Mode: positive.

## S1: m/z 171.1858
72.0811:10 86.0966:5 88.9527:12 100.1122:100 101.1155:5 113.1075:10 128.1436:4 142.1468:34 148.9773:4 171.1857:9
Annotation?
Likely formula C10H22N2 ([M+H]+, ion C10H23N2+). Eluted at 218 s.
Chance of each structure for C10H22N2 [M+H]+: 0.17 N,N,N',N'-tetraethylethene-1,2-diamine, CCN(C=CN(CC)CC)CC; 0.83 not listed
Peak formulas, by exact mass: 72.0811 C4H10N+ loss of C6H13N; 86.0966 C5H12N+ loss of C5H11N; 100.1122 C6H14N+ loss of C4H9N; 113.1075 C6H13N2+ loss of C4H10; 128.1436 C8H18N+ loss of C2H5N; 171.1857 precursor

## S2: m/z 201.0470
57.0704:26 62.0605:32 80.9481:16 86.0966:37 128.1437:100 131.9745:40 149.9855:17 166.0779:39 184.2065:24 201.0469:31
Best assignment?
Fragments with one fitting formula: 62.0605 C2H8NO+. No formula scored well. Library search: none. Eluted at 225 s.

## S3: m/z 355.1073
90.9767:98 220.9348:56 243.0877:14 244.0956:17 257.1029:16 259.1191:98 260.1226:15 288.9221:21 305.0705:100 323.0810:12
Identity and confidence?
Likely formula C14H18N4O5S ([M+H]+, ion C14H19N4O5S+). A better scan would help confirm this. Eluted at 225 s.
Peak formulas, by exact mass: 243.0877 C12H11N4O2+ loss of C2H8O3S; 244.0956 C12H12N4O2+•; 257.1029 C13H13N4O2+ loss of CH6O3S; 259.1191 C13H15N4O2+ loss of CH4O3S; 305.0705 C13H13N4O3S+ loss of CH6O2; 323.0810 C13H15N4O4S+ loss of CH4O

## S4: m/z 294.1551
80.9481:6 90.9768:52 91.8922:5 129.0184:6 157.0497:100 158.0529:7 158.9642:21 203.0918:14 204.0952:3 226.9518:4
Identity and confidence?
[M+NH4]+ of C12H20O7, probably Triethyl citrate, CCOC(=O)CC(O)(CC(=O)OCC)C(=O)OCC. Eluted at 220 s.
Chance of each structure for C12H20O7 [M+NH4]+: 0.89 Triethyl citrate, CCOC(=O)CC(O)(CC(=O)OCC)C(=O)OCC; 0.11 not listed
Peak formulas, by exact mass: 129.0184 C5H5O4+ loss of C7H19NO3; 157.0497 C7H9O4+ loss of C5H15NO3; 203.0918 C9H15O5+ loss of C3H9NO2

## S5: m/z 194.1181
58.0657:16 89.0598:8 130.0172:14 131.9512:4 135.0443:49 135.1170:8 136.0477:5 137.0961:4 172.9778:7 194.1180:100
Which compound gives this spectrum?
Ion formula probably C11H16NO2+. Eluted at 222 s.
Chance of each structure: 0.34 (3-carboxyphenyl)methyl-trimethylazanium, C[N+](C)(C)Cc1cccc(C(=O)O)c1 as [M]+; 0.12 (4-carboxyphenyl)methyl-trimethylazanium, C[N+](C)(C)Cc1ccc(C(=O)O)cc1 as [M]+; 0.05 1,3-Benzodioxolylbutanamine, CCC(N)Cc1ccc2c(c1)OCO2 as [M+H]+; 0.49 not listed
Peak formulas, by exact mass: 58.0657 C3H8N+ loss of C8H8O2; 135.0443 C8H7O2+ loss of C3H9N; 135.1170 C10H15+ loss of CHNO2; 137.0961 C9H13O+ loss of C2H3NO; 194.1180 precursor

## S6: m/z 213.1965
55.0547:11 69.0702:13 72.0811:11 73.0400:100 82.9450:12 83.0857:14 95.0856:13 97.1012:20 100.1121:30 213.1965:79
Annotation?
Likely formula C12H24N2O ([M+H]+, ion C12H25N2O+). Eluted at 223 s.
Peak formulas, by exact mass: 55.0547 C4H7+ loss of C8H18N2O; 69.0702 C5H9+ loss of C7H16N2O; 72.0811 C4H10N+ loss of C8H15NO; 73.0400 C2H5N2O+ loss of C10H20; 83.0857 C6H11+ loss of C6H14N2O; 95.0856 C7H11+ loss of C5H14N2O; 97.1012 C7H13+ loss of C5H12N2O; 100.1121 C6H14N+ loss of C6H11NO; 213.1965 precursor

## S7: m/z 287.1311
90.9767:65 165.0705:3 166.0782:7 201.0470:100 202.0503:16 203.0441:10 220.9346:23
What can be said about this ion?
C17H19ClN2, seen as [M+H]+; assigned to 1-[(4-Chlorophenyl)phenylmethyl]piperazine, Clc1ccc(C(c2ccccc2)N2CCNCC2)cc1. Some main peaks are unassigned, so the spectrum may be mixed. Eluted at 224 s.

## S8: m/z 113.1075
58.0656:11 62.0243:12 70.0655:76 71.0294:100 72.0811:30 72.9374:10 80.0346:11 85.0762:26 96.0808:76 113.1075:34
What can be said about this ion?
Likely formula C6H12N2 ([M+H]+, ion C6H13N2+). Eluted at 221 s.
Peak formulas, by exact mass: 58.0656 C3H8N+ loss of C3H5N; 70.0655 C4H8N+ loss of C2H5N; 72.0811 C4H10N+ loss of C2H3N; 85.0762 C4H9N2+ loss of C2H4; 96.0808 C6H10N+ loss of NH3; 113.1075 precursor

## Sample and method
Source: Homo sapiens
MS platform: Q Exactive
Study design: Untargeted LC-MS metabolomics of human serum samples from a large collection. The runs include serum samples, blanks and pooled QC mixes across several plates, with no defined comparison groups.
Sample metadata: material: serum
Dataset: U19 T1000 Serum Untargeted Metabolomics
